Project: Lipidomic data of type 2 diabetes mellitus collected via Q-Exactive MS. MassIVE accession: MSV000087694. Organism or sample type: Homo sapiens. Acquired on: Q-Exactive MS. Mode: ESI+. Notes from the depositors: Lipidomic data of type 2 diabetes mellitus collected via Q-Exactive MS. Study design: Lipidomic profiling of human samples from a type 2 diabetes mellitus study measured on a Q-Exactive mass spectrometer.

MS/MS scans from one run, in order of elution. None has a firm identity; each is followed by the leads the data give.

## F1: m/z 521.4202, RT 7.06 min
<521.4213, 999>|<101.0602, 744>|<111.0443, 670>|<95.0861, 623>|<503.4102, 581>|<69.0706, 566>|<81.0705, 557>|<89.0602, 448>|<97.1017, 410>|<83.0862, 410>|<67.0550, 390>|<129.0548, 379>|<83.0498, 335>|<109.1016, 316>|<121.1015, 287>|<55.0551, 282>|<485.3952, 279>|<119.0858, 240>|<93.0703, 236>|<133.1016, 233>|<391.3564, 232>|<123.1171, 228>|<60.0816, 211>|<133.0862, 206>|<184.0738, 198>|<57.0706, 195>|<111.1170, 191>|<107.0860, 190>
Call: Losses from the precursor: H2O to 503.4102. Low-mass fragments fit 133.1016 C10H13+, 133.0862 C6H13O3+, 129.0548 C6H9O3+, 123.1171 C9H15+, 121.1015 C9H13+, 119.0858 C9H11+, 111.1170 C8H15+, 111.0443 C6H7O2+, 109.1016 C8H13+, 107.0860 C8H11+, 101.0602 C5H9O2+, 97.1017 C7H13+, 95.0861 C7H11+, 93.0703 C7H9+, 89.0602 C4H9O2+, 83.0862 C6H11+, 83.0498 C5H7O+, 81.0705 C6H9+, 69.0706 C5H9+, 57.0706 C4H9+. Possible markers: 133.0862 (polyethylene glycol unit), 89.0602 (polyethylene glycol unit).

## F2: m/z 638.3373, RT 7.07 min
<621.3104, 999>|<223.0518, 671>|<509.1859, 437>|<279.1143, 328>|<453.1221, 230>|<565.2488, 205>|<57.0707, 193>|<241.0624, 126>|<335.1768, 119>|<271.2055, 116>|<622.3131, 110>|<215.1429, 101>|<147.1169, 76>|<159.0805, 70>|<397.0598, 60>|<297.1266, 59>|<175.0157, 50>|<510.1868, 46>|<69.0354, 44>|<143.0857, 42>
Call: Composition C33H54NO7P2+; not identified further.
Peak formulas, by exact mass: 565.2488 C29H43O7P2+ (loss of C4H11N) | 509.1859 C25H35O7P2+ | 335.1768 C12H33O6P2+ | 297.1266 C15H22O4P+ | 241.0624 C11H14O4P+ | 223.0518 C11H12O3P+ | 215.1429 C15H19O+ | 175.0157 C6H8O4P+ | 159.0805 C11H11O+ | 147.1169 C11H15+ | 143.0857 C11H11+ | 57.0707 C4H9+

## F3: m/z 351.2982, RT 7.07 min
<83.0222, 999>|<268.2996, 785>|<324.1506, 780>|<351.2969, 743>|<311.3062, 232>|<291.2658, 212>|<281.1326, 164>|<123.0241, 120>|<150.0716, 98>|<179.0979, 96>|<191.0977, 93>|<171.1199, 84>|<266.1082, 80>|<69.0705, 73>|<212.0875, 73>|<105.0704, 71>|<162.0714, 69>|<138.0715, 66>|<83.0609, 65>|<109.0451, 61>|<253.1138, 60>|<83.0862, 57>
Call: Low-mass fragments fit 105.0704 C8H9+, 83.0862 C6H11+, 83.0609 C4H7N2+, 69.0705 C5H9+.

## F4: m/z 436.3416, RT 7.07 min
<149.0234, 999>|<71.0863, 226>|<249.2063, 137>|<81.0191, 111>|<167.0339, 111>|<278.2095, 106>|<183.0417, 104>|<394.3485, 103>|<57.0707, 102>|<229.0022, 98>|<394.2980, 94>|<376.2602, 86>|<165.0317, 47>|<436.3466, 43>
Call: Ion formula probably C26H46NO4+. Class: Benzene and substituted derivatives.
Peak formulas, by exact mass: 436.3466 precursor | 394.2980 C23H40NO4+ (loss of C3H6) | 249.2063 C13H29O4+ | 167.0339 C8H7O4+ | 149.0234 C8H5O3+ | 81.0191 CH5O4+ | 71.0863 C5H11+ | 57.0707 C4H9+
Candidates for C26H42O4 [M+NH4]+, with the chance of each: Diisononyl phthalate, CC(C)CCCCCCOC(=O)c1ccccc1C(=O)OCCCCCCC(C)C: 0.30 | Dinonyl phthalate, CCCCCCCCCOC(=O)c1ccccc1C(=O)OCCCCCCCCC: 0.05 | Octyl decyl phthalate, CCCCCCCCCCOC(=O)c1ccccc1C(=O)OCCCCCCCC: 0.03 | none of these: 0.62

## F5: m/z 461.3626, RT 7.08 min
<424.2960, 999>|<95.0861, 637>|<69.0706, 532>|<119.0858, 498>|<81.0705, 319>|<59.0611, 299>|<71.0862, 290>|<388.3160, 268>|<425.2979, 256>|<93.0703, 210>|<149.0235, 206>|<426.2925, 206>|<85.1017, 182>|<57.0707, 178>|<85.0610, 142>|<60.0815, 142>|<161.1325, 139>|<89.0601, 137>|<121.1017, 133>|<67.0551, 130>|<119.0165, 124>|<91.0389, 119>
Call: Ion formula probably C29H49O4+.
Peak formulas, by exact mass: 161.1325 C12H17+ | 149.0235 C8H5O3+ | 121.1017 C9H13+ | 119.0858 C9H11+ | 95.0861 C7H11+ | 93.0703 C7H9+ | 91.0389 C3H7O3+ | 85.1017 C6H13+ | 81.0705 C6H9+ | 71.0862 C5H11+ | 69.0706 C5H9+ | 67.0551 C5H7+ | 57.0707 C4H9+
Candidates for C29H48O4 [M+H]+, with the chance of each: CC(=O)OC1CC2OC(O)(C1)C1CC3C4CCC(C(C)CCCC(C)C)C4(C)CCC3C21C: 0.08 | CC(=O)OC1CCC2(C)C3CCC4(C)C(C(C)CCCC(C)C)CCC4C34CCC2(C1)OO4: 0.03 | none of these: 0.89

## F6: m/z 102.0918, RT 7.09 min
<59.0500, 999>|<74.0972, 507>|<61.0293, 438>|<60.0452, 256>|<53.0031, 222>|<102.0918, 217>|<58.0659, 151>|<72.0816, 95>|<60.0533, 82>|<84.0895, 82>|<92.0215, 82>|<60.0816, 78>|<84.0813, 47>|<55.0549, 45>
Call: Ion formula probably C5H12NO+.
Peak formulas, by exact mass: 102.0918 precursor | 84.0813 C5H10N+ (loss of H2O) | 74.0972 C4H12N+ (loss of CO) | 72.0816 C4H10N+ (loss of CH2O) | 60.0816 C3H10N+ (loss of C2H2O) | 60.0452 C2H6NO+ (loss of C3H6) | 59.0500 C3H7O+ (loss of C2H5N) | 58.0659 C3H8N+ (loss of C2H4O) | 55.0549 C4H7+ (loss of CH5NO)

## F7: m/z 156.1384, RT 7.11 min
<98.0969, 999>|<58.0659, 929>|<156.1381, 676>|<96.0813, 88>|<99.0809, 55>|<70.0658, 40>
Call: Tentatively Triacetonamine, CC1(C)CC(=O)CC(C)(C)N1 (C9H17NO, [M+H]+).
Peak formulas, by exact mass: 156.1381 precursor | 99.0809 C6H11O+ (loss of C3H7N) | 98.0969 C6H12N+ (loss of C3H6O) | 96.0813 C6H10N+ (loss of C3H8O) | 70.0658 C4H8N+ (loss of C5H10O) | 58.0659 C3H8N+ (loss of C6H10O)
Candidates for C9H17NO [M+H]+, with the chance of each: Triacetonamine, CC1(C)CC(=O)CC(C)(C)N1: 0.66 | none of these: 0.34

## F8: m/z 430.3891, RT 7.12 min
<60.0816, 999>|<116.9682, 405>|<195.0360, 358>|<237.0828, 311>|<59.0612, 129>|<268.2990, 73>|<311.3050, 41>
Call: Ion formula probably C25H52NO4+. Some main peaks are unassigned, so the spectrum may be mixed.

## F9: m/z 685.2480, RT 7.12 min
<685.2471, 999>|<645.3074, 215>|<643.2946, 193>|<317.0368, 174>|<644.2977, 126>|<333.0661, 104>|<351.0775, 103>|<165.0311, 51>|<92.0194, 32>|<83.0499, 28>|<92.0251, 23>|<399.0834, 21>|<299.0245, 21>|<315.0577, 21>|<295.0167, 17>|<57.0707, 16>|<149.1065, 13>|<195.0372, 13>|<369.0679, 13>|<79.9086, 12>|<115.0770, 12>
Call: Low-mass fragments fit 92.0251 C4H2N3+, 83.0499 C5H7O+.

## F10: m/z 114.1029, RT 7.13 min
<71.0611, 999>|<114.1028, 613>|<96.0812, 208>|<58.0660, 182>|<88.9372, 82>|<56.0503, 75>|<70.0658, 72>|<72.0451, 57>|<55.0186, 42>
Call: Ion C5H12N3+, likely [M+H]+ of C5H11N3; structure open.
Peak formulas, by exact mass: 114.1028 precursor | 71.0611 C3H7N2+ (loss of C2H5N) | 70.0658 C4H8N+ (loss of CH4N2) | 58.0660 C3H8N+ (loss of C2H4N2) | 56.0503 C3H6N+ (loss of C2H6N2)

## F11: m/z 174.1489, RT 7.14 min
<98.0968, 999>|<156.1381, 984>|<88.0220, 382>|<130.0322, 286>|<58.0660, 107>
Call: Composition C9H20NO2+; not identified further.
Peak formulas, by exact mass: 156.1381 C9H18NO+ (loss of H2O) | 98.0968 C6H12N+ (loss of C3H8O2) | 58.0660 C3H8N+
Candidates for C9H21NO3 [M+H-H2O]+, with the chance of each: Triisopropanolamine, CC(O)CN(CC(C)O)CC(C)O: 0.30 | none of these: 0.70

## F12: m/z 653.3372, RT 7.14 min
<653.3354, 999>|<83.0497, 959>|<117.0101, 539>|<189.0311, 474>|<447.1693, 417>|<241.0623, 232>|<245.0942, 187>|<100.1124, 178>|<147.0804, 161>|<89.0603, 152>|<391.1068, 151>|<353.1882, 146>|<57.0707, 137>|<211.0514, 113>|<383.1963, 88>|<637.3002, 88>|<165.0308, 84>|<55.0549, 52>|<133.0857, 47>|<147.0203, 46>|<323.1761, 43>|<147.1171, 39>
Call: Low-mass fragments fit 100.1124 C6H14N+, 89.0603 C4H9O2+, 83.0497 C5H7O+, 55.0549 C4H7+. Possible markers: 89.0603 (polyethylene glycol unit).

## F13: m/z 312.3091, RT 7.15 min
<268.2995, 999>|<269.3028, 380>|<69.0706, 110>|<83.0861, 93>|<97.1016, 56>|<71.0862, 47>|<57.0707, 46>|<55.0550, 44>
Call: Ion formula probably C19H39N2O+. The selected precursor is its M+1 isotope peak.

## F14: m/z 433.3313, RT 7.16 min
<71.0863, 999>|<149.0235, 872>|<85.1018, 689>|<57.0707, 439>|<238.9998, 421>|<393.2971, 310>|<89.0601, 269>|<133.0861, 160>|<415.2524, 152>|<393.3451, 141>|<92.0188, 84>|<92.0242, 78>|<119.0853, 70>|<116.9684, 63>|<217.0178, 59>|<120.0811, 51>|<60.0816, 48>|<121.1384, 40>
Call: Ion C27H45O4+, likely [M+H]+ of C27H44O4; structure open. Class: Benzene and substituted derivatives.
Peak formulas, by exact mass: 149.0235 C8H5O3+ | 119.0853 C9H11+ | 85.1018 C6H13+ | 71.0863 C5H11+ | 57.0707 C4H9+
Candidates for C27H44O4 [M+H]+, with the chance of each: CC(C)CCCCCCCOC(=O)c1ccccc1C(=O)OCCCCCCC(C)C: 0.14 | 2-O-decyl 1-O-nonyl benzene-1,2-dicarboxylate, CCCCCCCCCCOC(=O)c1ccccc1C(=O)OCCCCCCCCC: 0.09 | none of these: 0.77

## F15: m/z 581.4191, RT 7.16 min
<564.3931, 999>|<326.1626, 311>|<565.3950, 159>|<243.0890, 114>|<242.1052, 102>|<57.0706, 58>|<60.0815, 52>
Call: Low-mass fragments fit 60.0815 C3H10N+, 57.0706 C4H9+.
